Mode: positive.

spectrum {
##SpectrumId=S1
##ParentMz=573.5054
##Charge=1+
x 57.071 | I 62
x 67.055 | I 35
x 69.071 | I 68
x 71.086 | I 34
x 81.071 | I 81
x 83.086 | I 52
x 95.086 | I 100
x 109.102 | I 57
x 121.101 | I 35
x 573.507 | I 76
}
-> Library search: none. Formula: undetermined. Small ions: 121.101 C9H13+, 109.102 C8H13+, 95.086 C7H11+, 83.086 C6H11+, 81.071 C6H9+, 71.086 C5H11+, 69.071 C5H9+, 67.055 C5H7+. tR 15.4 min. CE 30.

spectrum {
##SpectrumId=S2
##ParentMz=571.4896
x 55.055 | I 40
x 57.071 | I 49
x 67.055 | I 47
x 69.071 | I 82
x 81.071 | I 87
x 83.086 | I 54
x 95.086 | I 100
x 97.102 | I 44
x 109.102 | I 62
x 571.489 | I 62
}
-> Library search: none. Formula: undetermined. Small ions: 109.102 C8H13+, 97.102 C7H13+, 95.086 C7H11+, 83.086 C6H11+, 81.071 C6H9+, 69.071 C5H9+, 67.055 C5H7+. tR 15.4 min. CE 30.

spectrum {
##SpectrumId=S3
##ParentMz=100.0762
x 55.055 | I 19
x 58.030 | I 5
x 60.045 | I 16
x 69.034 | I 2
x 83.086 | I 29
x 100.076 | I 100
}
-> Best ion formula, uncertain: C5H10NO+. Confidence 0.88. tR 15.5 min. CE 30.
Peak formulas, by exact mass: 100.076 = precursor; 69.034 = C4H5O+ loss of CH5N; 60.045 = C2H6NO+ loss of C3H4; 58.030 = C2H4NO+ loss of C3H6; 55.055 = C4H7+ loss of CH3NO
Candidates for C5H9NO [M+H]+, with the chance of each: alpha-Valerolactam, CCCC1NC1=O: 0.10; none of these: 0.90

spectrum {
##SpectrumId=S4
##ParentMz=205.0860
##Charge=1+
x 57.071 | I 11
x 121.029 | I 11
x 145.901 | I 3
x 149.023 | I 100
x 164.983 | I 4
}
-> Likely Monobutyl phthalate, CCCCOC(=O)c1ccccc1C(=O)O or a close isomer (C12H14O4, [M+H-H2O]+). Class: Benzene and substituted derivatives. Confidence 0.86. tR 15.5 min. CE 30.
Peak formulas, by exact mass: 149.023 = C8H5O3+ loss of C4H8; 121.029 = C7H5O2+ loss of C5H8O; 57.071 = C4H9+
Candidates for C12H14O4 [M+H-H2O]+, with the chance of each: Monobutyl phthalate, CCCCOC(=O)c1ccccc1C(=O)O: 0.41; none of these: 0.59

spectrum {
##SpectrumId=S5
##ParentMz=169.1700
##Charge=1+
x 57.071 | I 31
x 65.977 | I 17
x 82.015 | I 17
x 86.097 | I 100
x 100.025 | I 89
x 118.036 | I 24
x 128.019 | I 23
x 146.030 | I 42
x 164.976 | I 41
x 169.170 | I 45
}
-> Best ion formula, uncertain: C10H21N2+. This scan alone may not settle the call. Some main peaks are unassigned, so the spectrum may be mixed. tR 15.5 min. CE 30.

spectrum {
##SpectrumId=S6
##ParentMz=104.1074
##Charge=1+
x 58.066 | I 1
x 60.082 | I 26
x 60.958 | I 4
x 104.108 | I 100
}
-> Likely Choline, C[N+](C)(C)CCO or a close isomer (C5H14NO, [M]+). Class: Organonitrogen compounds. Confidence 0.83. tR 15.5 min. CE 30.
Peak formulas, by exact mass: 104.108 = precursor; 60.082 = C3H10N+ loss of C2H4O; 58.066 = C3H8N+ loss of C2H6O
Candidates for C5H14NO [M]+, with the chance of each: Choline, C[N+](C)(C)CCO: 0.46; none of these: 0.54

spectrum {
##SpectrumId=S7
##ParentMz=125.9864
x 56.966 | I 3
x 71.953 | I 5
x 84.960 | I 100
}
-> Likely inorganic or metal-containing ion. Confidence 0.65. tR 15.5 min. CE 30.

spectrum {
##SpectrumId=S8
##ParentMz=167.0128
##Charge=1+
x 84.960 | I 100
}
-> Likely inorganic or metal-containing ion. Confidence 0.80. tR 15.5 min. CE 30.

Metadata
Organism: Homo sapiens
MS platform: Thermo Q Exactive Orbitrap
Time: 24 h
Treatment: normoxia (control)
Strain: 5637 bladder cancer cell line
Method: positive mode, reversed phase
Material: cultured cells
This injection: sample source: 5637 cells
Project: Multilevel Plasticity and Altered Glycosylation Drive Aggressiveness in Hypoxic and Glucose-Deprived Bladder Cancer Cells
